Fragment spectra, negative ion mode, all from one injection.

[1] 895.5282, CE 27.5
m=71.0138 i=12 C3H3O2-
m=85.0293 i=3
m=87.0089 i=3
m=88.9881 i=9 C2HO4-
m=89.0245 i=13 C3H5O3-
m=101.0244 i=9 C4H5O3-
m=113.0245 i=5 C5H5O3-
m=119.0353 i=3
m=125.0244 i=4
m=143.0349 i=2
m=179.0556 i=3
m=183.1027 i=6 C10H15O3-
m=209.1181 i=18 C12H17O3-
m=235.0822 i=4
m=255.2329 i=41 C16H31O2-
m=256.2365 i=3
m=259.1548 i=100 C13H23O5-
m=260.1582 i=5
m=379.1241 i=4 C15H23O11-
m=397.1350 i=33 C15H25O12-
m=398.1381 i=2
m=415.1455 i=8 C15H27O13-
m=653.3753 i=2
What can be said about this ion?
Best ion formula, uncertain: C44H79O18-. (p = 0.56).

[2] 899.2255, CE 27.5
m=71.0137 i=5 C3H3O2-
m=89.0243 i=3
m=93.0346 i=9 C6H5O-
m=117.0344 i=3
m=133.0296 i=24 C8H5O2-
m=135.0452 i=9 C8H7O2-
m=137.0246 i=5 C7H5O3-
m=161.0244 i=100 C9H5O3-
m=162.0275 i=3
m=175.0040 i=3
m=179.0348 i=4
m=293.0459 i=31 C17H9O5-
m=294.0496 i=3
m=311.0557 i=3
m=335.0774 i=74 C16H15O8-
m=336.0811 i=5
m=413.0882 i=12 C21H17O9-
m=563.1404 i=42 C26H27O14-
m=564.1447 i=5
Annotation?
Best ion formula, uncertain: C42H43O22-. Likely class: Organooxygen compounds. (p = 0.88).

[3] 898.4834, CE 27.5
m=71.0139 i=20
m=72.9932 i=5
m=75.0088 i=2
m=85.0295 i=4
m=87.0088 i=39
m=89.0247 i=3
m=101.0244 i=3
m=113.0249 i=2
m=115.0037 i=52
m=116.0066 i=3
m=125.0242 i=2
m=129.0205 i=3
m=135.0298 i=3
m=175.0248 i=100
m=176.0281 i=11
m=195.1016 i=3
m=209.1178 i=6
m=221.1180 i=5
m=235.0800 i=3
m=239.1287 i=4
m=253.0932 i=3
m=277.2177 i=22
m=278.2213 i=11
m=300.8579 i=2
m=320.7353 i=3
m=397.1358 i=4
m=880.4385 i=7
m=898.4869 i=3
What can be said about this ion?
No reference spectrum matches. No formula scored well. Small ions: 115.0037 C4H3O4-, 87.0088 C3H3O3-, 72.9932 C2HO3-, 71.0139 C3H3O2-.

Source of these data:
Species named by the depositors: Tamarindus indica
Mass spectrometer: Q Exactive
Title: Reference metabolome of Tamarindus indica, several tissues, redundant spectra removed
